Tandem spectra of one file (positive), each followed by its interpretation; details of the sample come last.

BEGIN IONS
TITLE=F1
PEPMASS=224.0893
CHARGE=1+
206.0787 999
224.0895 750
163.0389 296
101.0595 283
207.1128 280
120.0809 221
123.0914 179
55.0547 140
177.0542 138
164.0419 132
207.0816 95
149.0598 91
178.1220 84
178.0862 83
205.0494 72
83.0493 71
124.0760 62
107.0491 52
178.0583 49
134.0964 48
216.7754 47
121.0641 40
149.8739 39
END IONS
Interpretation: Precursor loses H2O to 206.0787. Ion formula probably C9H15NNaO4+. Another ion of the same compound would help confirm this. RT = 0.6 min

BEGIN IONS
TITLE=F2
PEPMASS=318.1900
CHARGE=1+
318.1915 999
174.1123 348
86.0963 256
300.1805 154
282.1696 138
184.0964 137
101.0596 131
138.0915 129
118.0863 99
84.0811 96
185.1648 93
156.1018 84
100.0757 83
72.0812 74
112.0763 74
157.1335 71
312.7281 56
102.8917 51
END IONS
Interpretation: Precursor loses H2O to 300.1805, 2 H2O to 282.1696. Ion formula probably C15H28NO6+. RT = 0.5 min

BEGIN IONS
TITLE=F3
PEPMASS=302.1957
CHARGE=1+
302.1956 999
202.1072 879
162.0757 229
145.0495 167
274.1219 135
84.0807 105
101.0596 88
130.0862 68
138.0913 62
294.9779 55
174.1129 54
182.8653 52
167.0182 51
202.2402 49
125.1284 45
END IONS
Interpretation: Ion C15H28NO5+, likely [M+H]+ of C15H27NO5; structure open. RT = 0.5 min

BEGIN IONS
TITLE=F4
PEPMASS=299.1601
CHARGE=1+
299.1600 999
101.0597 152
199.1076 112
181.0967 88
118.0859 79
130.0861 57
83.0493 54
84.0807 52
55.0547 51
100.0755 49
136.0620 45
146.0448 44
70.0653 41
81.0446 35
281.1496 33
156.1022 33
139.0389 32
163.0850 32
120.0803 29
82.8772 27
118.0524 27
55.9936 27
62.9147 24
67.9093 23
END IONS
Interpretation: Precursor loses H2O to 281.1496. Ion formula probably C14H23N2O5+. This scan alone may not settle the call. RT = 0.5 min

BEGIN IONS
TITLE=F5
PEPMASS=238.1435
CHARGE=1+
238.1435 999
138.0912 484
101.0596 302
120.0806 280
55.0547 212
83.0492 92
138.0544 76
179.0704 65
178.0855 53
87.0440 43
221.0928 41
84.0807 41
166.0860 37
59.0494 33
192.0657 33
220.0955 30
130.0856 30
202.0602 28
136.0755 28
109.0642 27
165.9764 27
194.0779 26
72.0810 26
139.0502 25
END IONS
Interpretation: Precursor loses C3H9N to 179.0704. Main product ions: 138.0912 C8H12NO+, 101.0596 C5H9O2+. Ion C13H20NO3+, likely [M+H]+ of C13H19NO3; structure open. RT = 0.5 min.
Chance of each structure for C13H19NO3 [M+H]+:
- 7-Angelylretronecine, CC=C(C)C(=O)OC1CCN2CC=C(CO)C12 (38%)
- CC=C(C)C(=O)OCC1=CCN2CCC(O)C12 (7%)
- CC=C(C)C(=O)OCC1=CCN2CC(O)CC12 (6%)
- CC=C(C)C(=O)OC1CC2C(CO)=CCN2C1 (5%)
- not listed (44%)

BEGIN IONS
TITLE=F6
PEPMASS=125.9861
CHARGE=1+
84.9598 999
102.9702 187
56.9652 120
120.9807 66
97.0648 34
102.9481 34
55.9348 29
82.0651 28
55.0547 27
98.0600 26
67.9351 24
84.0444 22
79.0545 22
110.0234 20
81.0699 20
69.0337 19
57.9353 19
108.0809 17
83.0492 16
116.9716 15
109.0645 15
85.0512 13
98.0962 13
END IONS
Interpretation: Likely calcium adduct ion: CaC3H4NO2+. RT = 0.6 min

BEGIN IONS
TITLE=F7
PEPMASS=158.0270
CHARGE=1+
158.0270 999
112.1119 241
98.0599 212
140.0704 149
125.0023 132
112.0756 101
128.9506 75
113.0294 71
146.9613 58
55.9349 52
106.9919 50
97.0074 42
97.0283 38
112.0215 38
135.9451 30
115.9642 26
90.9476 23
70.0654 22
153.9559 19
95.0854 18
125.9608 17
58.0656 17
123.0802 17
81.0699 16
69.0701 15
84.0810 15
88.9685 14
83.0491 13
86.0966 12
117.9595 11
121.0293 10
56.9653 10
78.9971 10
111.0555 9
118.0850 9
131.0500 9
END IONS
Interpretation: Precursor loses CH2O2 to 112.0215. Ion formula probably C6H8NO2S+. This spectrum alone may not be enough to confirm it. RT = 0.6 min

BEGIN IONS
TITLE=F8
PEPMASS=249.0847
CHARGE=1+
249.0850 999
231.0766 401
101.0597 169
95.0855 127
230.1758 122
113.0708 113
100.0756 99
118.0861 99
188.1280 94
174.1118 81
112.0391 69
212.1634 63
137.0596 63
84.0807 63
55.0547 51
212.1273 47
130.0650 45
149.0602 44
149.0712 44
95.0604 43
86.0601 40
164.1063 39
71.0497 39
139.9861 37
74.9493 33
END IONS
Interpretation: Ion C10H14N2NaO4+, likely [M+Na]+ of C10H14N2O4; structure open. Another ion of the same compound would help confirm this. RT = 0.5 min

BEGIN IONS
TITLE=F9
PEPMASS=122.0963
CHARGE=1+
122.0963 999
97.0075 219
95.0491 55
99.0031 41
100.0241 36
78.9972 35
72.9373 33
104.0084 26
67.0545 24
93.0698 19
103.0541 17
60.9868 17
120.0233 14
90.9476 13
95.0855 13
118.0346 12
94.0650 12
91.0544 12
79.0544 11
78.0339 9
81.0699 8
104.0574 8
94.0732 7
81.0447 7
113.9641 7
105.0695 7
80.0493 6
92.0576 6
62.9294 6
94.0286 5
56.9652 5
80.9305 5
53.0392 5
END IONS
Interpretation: Ion formula probably C8H12N+. This scan alone may not settle the call. RT = 0.5 min

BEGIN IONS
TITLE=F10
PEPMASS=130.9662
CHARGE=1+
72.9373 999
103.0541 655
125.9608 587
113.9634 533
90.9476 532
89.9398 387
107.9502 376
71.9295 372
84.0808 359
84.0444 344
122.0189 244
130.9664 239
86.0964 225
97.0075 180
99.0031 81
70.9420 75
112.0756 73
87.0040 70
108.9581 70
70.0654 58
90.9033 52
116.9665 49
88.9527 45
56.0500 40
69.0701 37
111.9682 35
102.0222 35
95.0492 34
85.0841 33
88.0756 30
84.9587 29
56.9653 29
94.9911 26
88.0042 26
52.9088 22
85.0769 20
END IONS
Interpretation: Reads as inorganic or metal-containing ion. RT = 0.5 min

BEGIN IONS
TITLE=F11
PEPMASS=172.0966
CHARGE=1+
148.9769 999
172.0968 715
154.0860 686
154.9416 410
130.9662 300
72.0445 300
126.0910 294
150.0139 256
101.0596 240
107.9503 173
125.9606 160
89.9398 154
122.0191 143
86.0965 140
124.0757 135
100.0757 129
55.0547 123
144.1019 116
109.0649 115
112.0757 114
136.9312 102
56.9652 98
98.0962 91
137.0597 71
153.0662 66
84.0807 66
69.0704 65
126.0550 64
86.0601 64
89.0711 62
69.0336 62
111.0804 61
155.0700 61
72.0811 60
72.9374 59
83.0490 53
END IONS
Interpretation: Precursor loses H2O to 154.0860, CO to 144.1019, CH2O2 to 126.0910, C3H2O3 to 86.0965. Ion C8H14NO3+, likely [M+H]+ of C8H13NO3; structure open. RT = 0.5 min

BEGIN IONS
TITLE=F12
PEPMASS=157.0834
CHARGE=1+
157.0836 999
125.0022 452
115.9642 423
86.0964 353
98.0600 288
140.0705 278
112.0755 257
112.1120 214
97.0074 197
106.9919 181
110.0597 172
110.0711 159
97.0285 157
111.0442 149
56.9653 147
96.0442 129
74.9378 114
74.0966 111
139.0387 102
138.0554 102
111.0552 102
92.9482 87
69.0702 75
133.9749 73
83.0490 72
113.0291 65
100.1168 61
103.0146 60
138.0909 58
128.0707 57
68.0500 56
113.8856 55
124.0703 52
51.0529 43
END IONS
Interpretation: Low-mass fragments fit 112.0755 C6H10NO+, 110.0711 C5H8N3+, 110.0597 C6H8NO+, 98.0600 C5H8NO+, 97.0285 C5H5O2+. RT = 0.6 min

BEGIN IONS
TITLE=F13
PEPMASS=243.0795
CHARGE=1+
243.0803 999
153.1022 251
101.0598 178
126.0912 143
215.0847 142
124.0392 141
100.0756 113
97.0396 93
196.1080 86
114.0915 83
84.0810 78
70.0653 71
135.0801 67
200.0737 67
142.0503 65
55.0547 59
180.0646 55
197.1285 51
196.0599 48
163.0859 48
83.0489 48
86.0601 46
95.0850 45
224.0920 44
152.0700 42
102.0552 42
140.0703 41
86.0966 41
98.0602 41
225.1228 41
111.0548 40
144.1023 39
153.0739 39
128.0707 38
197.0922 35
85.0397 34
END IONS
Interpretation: Precursor loses CO to 215.0847, HNCO to 200.0737. Ion C10H15N2O3S+, likely [M+H]+ of C10H14N2O3S; structure open. This scan alone may not settle the call. RT = 0.5 min.
Chance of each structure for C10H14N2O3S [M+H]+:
- alpha-Dehydrobiotin, O=C(O)C=CCCC1SCC2NC(=O)NC21 (18%)
- not listed (82%)

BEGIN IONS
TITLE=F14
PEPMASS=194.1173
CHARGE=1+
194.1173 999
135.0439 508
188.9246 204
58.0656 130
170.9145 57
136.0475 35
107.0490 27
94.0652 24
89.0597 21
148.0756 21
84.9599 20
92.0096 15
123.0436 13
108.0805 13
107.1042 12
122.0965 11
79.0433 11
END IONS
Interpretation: Precursor loses C3H9N to 135.0439. Peaks explained: 148.0756 C9H10NO+, 135.0439 C8H7O2+, 107.0490 C7H7O+, 94.0652 C6H8N+, 58.0656 C3H8N+. [M]+ of C11H16NO2; best candidate, uncertain: (4-carboxyphenyl)methyl-trimethylazanium, C[N+](C)(C)Cc1ccc(C(=O)O)cc1. RT = 0.6 min.
Chance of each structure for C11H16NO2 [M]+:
- (4-carboxyphenyl)methyl-trimethylazanium, C[N+](C)(C)Cc1ccc(C(=O)O)cc1 (66%)
- (3-carboxyphenyl)methyl-trimethylazanium, C[N+](C)(C)Cc1cccc(C(=O)O)c1 (3%)
- not listed (31%)

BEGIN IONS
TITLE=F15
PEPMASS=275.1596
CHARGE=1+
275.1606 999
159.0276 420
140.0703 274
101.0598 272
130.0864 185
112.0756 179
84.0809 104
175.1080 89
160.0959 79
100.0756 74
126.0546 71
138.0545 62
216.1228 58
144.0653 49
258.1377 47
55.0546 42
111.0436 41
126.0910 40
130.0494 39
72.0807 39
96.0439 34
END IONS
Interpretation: Ion formula probably C12H23N2O5+. Another ion of the same compound would help confirm this. RT = 0.5 min

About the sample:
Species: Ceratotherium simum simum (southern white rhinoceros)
Instrument: Q Exactive
Extract: methanol-water (1:1)
Material: feces
Setting: zoo
Method: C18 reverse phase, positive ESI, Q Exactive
Latitude and longitude as deposited: 32.88 N, 117.23 W
Health: healthy
Sex: female
Data set: SD Zoo - Rhino fecal samples 2019
